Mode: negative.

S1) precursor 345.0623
345.0621 <492> precursor,
301.0725 <84> C16H13O6-,
187.0762 <65>,
183.0296 <480> C8H7O5-,
165.0190 <36>,
161.0239 <184> C9H5O3-,
139.0394 <999> C7H7O3-,
97.0285 <196>,
95.0492 <138>,
71.0491 <225>
ID: Ion formula probably C17H13O8-. (p = 0.79). Collision energy 27.5.

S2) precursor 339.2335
339.2334 <460> precursor,
164.1155 <36>,
163.1123 <999> C11H15O- (*c1cc(C)cc(C(C)(C)C)c1O)
ID: Likely 2,2`-Methylenebis(6-tert-butyl-p-cresol), Cc1cc(Cc2cc(C)cc(C(C)(C)C)c2O)c(O)c(C(C)(C)C)c1 (C23H32O2, [M-H]-). Likely class: Benzene and substituted derivatives. (p = 0.88). Collision energy 27.5.
Structure candidates for C23H32O2 [M-H]-, most likely first: 2,2`-Methylenebis(6-tert-butyl-p-cresol), Cc1cc(Cc2cc(C)cc(C(C)(C)C)c2O)c(O)c(C(C)(C)C)c1: 88%; not listed: 12%

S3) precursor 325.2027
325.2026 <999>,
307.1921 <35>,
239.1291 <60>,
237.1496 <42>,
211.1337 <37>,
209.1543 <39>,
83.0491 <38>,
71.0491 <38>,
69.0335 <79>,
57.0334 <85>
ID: Ion formula probably C18H29O5-. Collision energy 27.5.

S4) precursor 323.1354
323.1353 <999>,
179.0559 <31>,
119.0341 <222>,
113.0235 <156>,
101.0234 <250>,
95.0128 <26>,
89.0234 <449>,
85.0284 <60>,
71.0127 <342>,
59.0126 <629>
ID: Formula candidates: C14H19N4O5- 0.30. Collision energy 27.5.

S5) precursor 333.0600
333.0599 <999> precursor,
259.0225 <33>,
241.0122 <420> C6H10O8P-,
171.0061 <98> C3H8O6P-,
152.9953 <849> C3H6O5P-,
96.9687 <204>,
78.9580 <964>
ID: Ion C9H18O11P-, likely [M-H]- of C9H19O11P; structure open. Likely class: Glycerophospholipids. (p = 0.99). Collision energy 27.5.
Structure candidates for C9H19O11P [M-H]-, most likely first: Glycerylphosphoinositol, O=P(O)(OCC(O)CO)OC1C(O)C(O)C(O)C(O)C1O: 49%; O=P(O)(OCC(O)CO)OC1OC(CO)C(O)C(O)C1O: 7%; O=P(O)(OC(CO)CO)OC1C(O)C(O)C(O)C(O)C1O (in silico): 3%; not listed: 41%

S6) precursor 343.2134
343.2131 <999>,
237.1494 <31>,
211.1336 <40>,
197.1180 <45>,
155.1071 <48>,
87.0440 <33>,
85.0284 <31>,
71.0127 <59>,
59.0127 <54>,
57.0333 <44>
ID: Formula candidates: C19H27N4O2- 0.17. Collision energy 27.5.

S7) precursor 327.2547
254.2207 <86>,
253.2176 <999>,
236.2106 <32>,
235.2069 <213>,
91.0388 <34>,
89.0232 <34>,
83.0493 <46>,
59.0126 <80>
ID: Formula candidates: C19H35O4- 0.29. Collision energy 27.5.

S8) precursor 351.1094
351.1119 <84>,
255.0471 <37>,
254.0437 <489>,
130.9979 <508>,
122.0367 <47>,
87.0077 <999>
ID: Ion C17H19O8-, likely [M-H]- of C17H20O8; structure open. Collision energy 27.5.

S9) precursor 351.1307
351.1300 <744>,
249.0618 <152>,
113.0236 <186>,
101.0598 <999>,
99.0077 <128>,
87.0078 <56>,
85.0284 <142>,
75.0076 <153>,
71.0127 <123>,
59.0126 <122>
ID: Formula candidates: C15H19N4O6- 0.64. If right, neutral C15H20N4O6, [M-H]-. Collision energy 27.5.

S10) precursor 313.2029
313.2027 <999> precursor,
277.1822 <22> C17H25O3-,
229.1446 <160> C12H21O4-,
221.1181 <31>,
211.1338 <275> C12H19O3-,
183.1388 <57> C11H19O2-,
171.1023 <70> C9H15O3-,
85.0284 <31>,
83.0491 <64>,
59.0126 <25>
ID: A weak lead: FA 17:2;O3, C17H30O5, [M-H]-. (p = 0.57). Collision energy 27.5.

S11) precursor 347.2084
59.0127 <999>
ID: Formula candidates: C18H27N4O3- 0.53. If right, neutral C18H28N4O3, [M-H]-. Collision energy 27.5.

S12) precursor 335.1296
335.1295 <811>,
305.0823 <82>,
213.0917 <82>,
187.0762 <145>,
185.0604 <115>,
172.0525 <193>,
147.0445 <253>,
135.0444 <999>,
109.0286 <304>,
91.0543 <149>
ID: No annotation. Collision energy 27.5.

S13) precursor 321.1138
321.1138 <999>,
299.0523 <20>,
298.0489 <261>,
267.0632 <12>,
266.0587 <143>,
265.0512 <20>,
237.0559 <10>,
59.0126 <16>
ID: Composition C20H17O4-; not identified further. Collision energy 27.5.

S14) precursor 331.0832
331.0829 <847> precursor,
169.0502 <999> C8H9O4-,
161.0239 <541> C9H5O3-,
151.0395 <476> C8H7O3-,
127.0393 <120> C6H7O3-,
107.0494 <145> C7H7O-,
101.0598 <309>,
85.0285 <84>,
83.0128 <181>,
71.0491 <49>
ID: Ion formula probably C17H15O7-. (p = 0.78). Collision energy 27.5.

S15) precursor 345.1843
309.2076 <999> C18H29O4-,
291.1967 <854> C18H27O3-,
290.9724 <249>,
243.8619 <95>,
171.1018 <264>,
137.0970 <119> C9H13O-,
70.9856 <88>,
59.0127 <485>
ID: Ion C18H30ClO4-, likely [M+Cl]- of C18H30O4; structure open. Likely class: Fatty Acyls. (p = 0.89). Collision energy 27.5.

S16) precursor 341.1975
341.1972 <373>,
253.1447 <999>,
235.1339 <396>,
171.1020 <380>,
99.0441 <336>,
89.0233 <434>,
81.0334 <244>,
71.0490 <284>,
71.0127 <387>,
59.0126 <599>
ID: No annotation. Collision energy 27.5.

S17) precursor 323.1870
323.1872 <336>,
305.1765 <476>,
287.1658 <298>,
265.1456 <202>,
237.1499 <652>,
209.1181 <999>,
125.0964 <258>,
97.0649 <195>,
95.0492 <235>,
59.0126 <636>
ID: Mass differences fit H2O to 305.1765, 2 H2O to 287.1658. Collision energy 27.5.

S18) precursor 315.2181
315.2180 <999> precursor,
229.1446 <176> C12H21O4-,
212.1370 <27>,
211.1338 <361> C12H19O3-,
193.1230 <25>,
183.1385 <65> C11H19O2-,
171.1021 <36> C9H15O3-,
127.1122 <26> C8H15O-,
125.0964 <20> C8H13O-,
85.0648 <51>
ID: A weak lead: FA 17:1;O3, C17H32O5, [M-H]-. (p = 0.75). Collision energy 27.5.

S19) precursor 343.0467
343.0465 <407> precursor,
299.0568 <999> C16H11O6-,
231.0664 <138>,
213.0559 <90> C13H9O3-,
175.0396 <97> C10H7O3-,
165.0189 <133> C8H5O4-,
133.0288 <110> C8H5O2-,
121.0287 <113> C7H5O2-,
97.0285 <148>,
79.0179 <141>
ID: Ion formula probably C17H11O8-. (p = 0.68). Collision energy 27.5.
Structure candidates for C17H12O8 [M-H]-, most likely first: probicromil, CCCc1c2oc(C(=O)O)cc(=O)c2cc2c(=O)cc(C(=O)O)oc12: 47%; not listed: 53%

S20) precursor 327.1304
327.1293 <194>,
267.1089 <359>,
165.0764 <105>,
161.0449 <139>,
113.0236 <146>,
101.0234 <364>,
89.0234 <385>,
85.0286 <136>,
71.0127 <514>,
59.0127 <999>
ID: Mass differences fit C2H4O2 to 267.1089. Formula candidates: C13H19N4O6- 0.29. Collision energy 27.5.

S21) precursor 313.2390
313.2390 <999> precursor,
295.2278 <38> C18H31O3-,
277.2180 <62> C18H29O2-,
253.0926 <39>,
201.1130 <513> C10H17O4-,
171.1021 <72> C9H15O3-,
155.1073 <34> C9H15O2-,
127.1122 <74> C8H15O-,
125.0965 <49> C8H13O-,
59.0126 <66>
ID: Likely the lipid FA 18:1;O2 (C18H34O4, [M-H]-). (p = 0.74). Collision energy 27.5.

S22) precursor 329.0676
329.0671 <964> precursor,
312.0601 <101>,
311.0567 <999> C17H11O6-,
297.0370 <96>,
297.0044 <90>,
296.0332 <984>,
284.0696 <83>,
167.0345 <84> C8H7O4-,
163.0031 <519>,
161.0240 <53> C9H5O3-
ID: Ion formula probably C17H13O7-. (p = 0.83). Collision energy 27.5.

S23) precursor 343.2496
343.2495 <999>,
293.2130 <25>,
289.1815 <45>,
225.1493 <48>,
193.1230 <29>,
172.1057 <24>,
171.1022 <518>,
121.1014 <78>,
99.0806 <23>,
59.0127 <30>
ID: Formula candidates: C19H35O5- 0.55. If right, neutral C19H36O5, [M-H]-. Under C19H35O5-: fragments: 293.2130 C18H29O3-, 225.1493 C13H21O3-, 171.1022 C9H15O3-, 121.1014 C9H13-. Collision energy 27.5.

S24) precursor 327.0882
327.0882 <999> precursor,
211.1339 <136>,
177.0553 <259> C10H9O3-,
171.1022 <142>,
163.0395 <564> C9H7O3-,
162.0320 <105> C9H6O3-•,
151.0396 <156> C8H7O3-,
149.0239 <109> C8H5O3-,
137.0238 <229> C7H5O3-,
121.0288 <121> C7H5O2-
ID: Ion formula probably C18H15O6-. (p = 0.61). Collision energy 27.5.

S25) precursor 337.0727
337.0725 <999> precursor,
320.0665 <31>,
319.0618 <295> C19H11O5-,
293.0462 <93> C17H9O5-,
244.0379 <107> C13H8O5-•,
226.0274 <39>,
201.0190 <86>,
157.0287 <40>,
117.0339 <66> C8H5O-,
59.0126 <27>
ID: Ion formula probably C19H13O6-. (p = 0.59). Collision energy 27.5.

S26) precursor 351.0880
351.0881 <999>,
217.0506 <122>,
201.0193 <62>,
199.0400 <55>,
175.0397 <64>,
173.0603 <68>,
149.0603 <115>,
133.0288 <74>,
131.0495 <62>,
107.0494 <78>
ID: Possibly a dimer of the ion at 175.0397. Collision energy 27.5.

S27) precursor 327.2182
327.2181 <999> precursor,
309.2077 <39> C18H29O4-,
291.1969 <86> C18H27O3-,
240.1687 <32>,
239.1653 <469> C14H23O3-,
221.1549 <39> C14H21O2-,
197.1180 <105> C11H17O3-,
195.1386 <39> C12H19O2-,
87.0441 <65>,
57.0334 <48>
ID: A weak lead: FA 18:2;O3, C18H32O5, [M-H]-. (p = 0.61). Collision energy 27.5.

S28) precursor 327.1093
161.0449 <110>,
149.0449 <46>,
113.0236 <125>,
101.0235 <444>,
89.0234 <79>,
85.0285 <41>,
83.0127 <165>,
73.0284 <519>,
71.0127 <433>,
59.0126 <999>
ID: Formula candidates: C16H15N4O4- 0.24. Collision energy 27.5.

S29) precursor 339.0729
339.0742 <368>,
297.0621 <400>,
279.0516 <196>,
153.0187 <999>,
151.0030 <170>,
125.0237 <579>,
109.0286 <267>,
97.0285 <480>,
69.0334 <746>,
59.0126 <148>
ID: Mass differences fit C2H2O to 297.0621, C2H4O2 to 279.0516. Formula candidates: C16H11N4O5- 0.26. Collision energy 27.5.

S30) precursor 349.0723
349.0723 <999> precursor,
321.0756 <44>,
279.0665 <45> C17H11O4-,
233.0465 <38> C12H9O5-,
216.0384 <56>,
215.0349 <895> C12H7O4-,
172.0483 <39>,
171.0446 <583> C11H7O2-,
143.0496 <79> C10H7O-,
59.0126 <79>
ID: Ion formula probably C20H13O6-. (p = 0.60). Collision energy 27.5.

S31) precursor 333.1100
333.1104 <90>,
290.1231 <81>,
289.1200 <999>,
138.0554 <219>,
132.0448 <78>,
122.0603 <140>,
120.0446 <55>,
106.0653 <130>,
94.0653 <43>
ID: Mass differences fit CO2 to 289.1200. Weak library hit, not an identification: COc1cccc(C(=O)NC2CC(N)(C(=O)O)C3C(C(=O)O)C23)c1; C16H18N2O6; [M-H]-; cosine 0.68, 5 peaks. Collision energy 27.5.

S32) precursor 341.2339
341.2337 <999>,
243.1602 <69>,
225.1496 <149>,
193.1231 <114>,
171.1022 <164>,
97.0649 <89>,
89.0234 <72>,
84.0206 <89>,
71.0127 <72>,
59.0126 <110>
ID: Formula candidates: C19H33O5- 0.66. If right, neutral C19H34O5, [M-H]-. Under C19H33O5-: fragments: 243.1602 C13H23O4-, 225.1496 C13H21O3-, 193.1231 C12H17O2-, 171.1022 C9H15O3-. Collision energy 27.5.

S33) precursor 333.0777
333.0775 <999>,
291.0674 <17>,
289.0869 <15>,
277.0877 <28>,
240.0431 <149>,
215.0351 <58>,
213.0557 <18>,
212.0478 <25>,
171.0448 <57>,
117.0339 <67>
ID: Mass differences fit C2H2O to 291.0674. Collision energy 27.5.

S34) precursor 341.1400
323.1292 <111> C20H19O4-,
284.1013 <82>,
283.0981 <999> C17H15O4-,
173.0603 <94> C11H9O2-,
161.0602 <430> C10H9O2-,
147.0445 <180> C9H7O2-,
135.0444 <545> C8H7O2-,
121.0286 <147> C7H5O2-,
109.0286 <153> C6H5O2-,
59.0126 <88>
ID: Ion C20H21O5-, likely [M-H]- of C20H22O5; structure open. (p = 0.81). Collision energy 27.5.
Structure candidates for C20H22O5 [M-H]-, most likely first: CC(C)(O)CCc1cc2c(cc1O)OC1c3ccc(O)cc3OCC21: 10%; Phaseollidin, CC(C)(O)CCc1c(O)ccc2c1OC1c3ccc(O)cc3OCC21: 8%; C=CC(C)(CO)c1cc2c(cc1O)OCC(c1ccc(O)cc1O)C2: 3%; not listed: 79%

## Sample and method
Organism listed for the study: Ormosia hosiei
Instrument: Q Exactive
Study: Reference metabolome of Ormosia hosiei, several tissues, redundant spectra removed
